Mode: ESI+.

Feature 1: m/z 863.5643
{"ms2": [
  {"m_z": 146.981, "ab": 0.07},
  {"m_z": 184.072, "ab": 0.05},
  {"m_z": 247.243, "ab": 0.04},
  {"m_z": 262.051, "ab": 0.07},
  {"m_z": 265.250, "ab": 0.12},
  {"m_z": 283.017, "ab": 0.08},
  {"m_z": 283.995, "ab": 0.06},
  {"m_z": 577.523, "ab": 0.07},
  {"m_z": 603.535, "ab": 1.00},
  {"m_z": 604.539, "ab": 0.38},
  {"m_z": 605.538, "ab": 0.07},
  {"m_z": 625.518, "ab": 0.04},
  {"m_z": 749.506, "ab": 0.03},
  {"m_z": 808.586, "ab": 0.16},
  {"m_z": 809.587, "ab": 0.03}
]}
Ion formula C45H84O13P+; adduct and structure open. A better scan would help confirm this. Eluted at 9.4 min.

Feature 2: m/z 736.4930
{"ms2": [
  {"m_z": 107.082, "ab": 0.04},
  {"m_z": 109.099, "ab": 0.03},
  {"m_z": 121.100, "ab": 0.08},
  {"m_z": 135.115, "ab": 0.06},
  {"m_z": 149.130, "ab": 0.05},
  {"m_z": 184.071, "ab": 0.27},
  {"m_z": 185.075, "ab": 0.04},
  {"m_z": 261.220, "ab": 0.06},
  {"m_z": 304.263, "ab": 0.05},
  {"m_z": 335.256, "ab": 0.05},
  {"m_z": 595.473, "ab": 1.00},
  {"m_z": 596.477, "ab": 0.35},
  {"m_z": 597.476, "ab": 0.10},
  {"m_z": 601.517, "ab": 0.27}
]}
Ion formula C41H71NO8P+; adduct and structure open. Eluted at 9.7 min.

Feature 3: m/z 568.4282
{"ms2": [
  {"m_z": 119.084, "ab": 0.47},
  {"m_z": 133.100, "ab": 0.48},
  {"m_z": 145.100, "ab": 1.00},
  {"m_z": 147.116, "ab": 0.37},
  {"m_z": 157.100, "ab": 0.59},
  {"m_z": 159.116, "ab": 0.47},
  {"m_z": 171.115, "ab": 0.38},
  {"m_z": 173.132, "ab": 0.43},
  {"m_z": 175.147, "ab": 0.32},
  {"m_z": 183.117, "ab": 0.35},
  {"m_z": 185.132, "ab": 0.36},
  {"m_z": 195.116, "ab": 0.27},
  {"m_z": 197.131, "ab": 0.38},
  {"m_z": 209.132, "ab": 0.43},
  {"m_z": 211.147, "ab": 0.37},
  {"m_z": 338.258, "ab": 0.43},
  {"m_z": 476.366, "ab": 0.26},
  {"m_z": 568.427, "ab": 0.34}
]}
Fragments with one fitting formula: 173.132 C13H17+, 159.116 C12H15+, 157.100 C12H13+, 147.116 C11H15+, 145.100 C11H13+, 133.100 C10H13+, 119.084 C9H11+. Eluted at 9.7 min.

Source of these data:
Source given for the study: food metagenome
Acquired on: maXis
Sample metadata: method: C18 reverse phase, positive ESI, maXis Impact HD; extract: ethanol-water (19:1); material: cooked spinach; food source: plant
Study: GFOP - Food - Italy - Italy plate2
Repository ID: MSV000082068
